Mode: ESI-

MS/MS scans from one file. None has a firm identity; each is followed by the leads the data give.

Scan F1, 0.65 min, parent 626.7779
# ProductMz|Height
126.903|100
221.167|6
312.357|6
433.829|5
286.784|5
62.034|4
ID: Reads as inorganic or metal-containing ion. (p = 0.65)

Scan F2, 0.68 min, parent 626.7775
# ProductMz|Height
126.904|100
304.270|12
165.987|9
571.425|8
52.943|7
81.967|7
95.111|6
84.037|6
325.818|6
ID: Reads as inorganic or metal-containing ion. (p = 0.65)

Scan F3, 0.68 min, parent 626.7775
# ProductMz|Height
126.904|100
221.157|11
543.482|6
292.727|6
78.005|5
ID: Reads as inorganic or metal-containing ion. (p = 0.65)

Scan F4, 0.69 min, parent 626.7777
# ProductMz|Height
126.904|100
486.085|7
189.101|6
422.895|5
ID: Reads as inorganic or metal-containing ion. (p = 0.65)

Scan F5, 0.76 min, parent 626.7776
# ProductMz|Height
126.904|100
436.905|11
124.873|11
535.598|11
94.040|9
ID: Reads as inorganic or metal-containing ion. (p = 0.65)

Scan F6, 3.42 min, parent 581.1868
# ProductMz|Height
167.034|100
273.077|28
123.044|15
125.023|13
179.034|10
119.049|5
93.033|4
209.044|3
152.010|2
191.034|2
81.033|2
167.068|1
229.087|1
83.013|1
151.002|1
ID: Tentatively naringin dihydrochalcone, CC1OC(OC2C(Oc3cc(O)c(C(=O)CCc4ccc(O)cc4)c(O)c3)OC(CO)C(O)C2O)C(O)C(O)C1O or a related isomer (C27H34O14, [M-H]-).

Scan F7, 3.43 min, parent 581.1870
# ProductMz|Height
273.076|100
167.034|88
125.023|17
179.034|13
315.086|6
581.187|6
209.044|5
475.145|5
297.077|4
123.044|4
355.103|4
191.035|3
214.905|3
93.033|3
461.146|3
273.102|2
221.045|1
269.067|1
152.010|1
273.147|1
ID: Tentatively naringin dihydrochalcone, CC1OC(OC2C(Oc3cc(O)c(C(=O)CCc4ccc(O)cc4)c(O)c3)OC(CO)C(O)C2O)C(O)C(O)C1O or a related isomer (C27H34O14, [M-H]-).

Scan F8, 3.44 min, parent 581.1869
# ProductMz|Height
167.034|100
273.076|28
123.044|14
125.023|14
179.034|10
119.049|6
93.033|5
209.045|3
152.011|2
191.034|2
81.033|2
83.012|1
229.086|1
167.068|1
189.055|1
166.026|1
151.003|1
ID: Tentatively naringin dihydrochalcone, CC1OC(OC2C(Oc3cc(O)c(C(=O)CCc4ccc(O)cc4)c(O)c3)OC(CO)C(O)C2O)C(O)C(O)C1O or a related isomer (C27H34O14, [M-H]-).
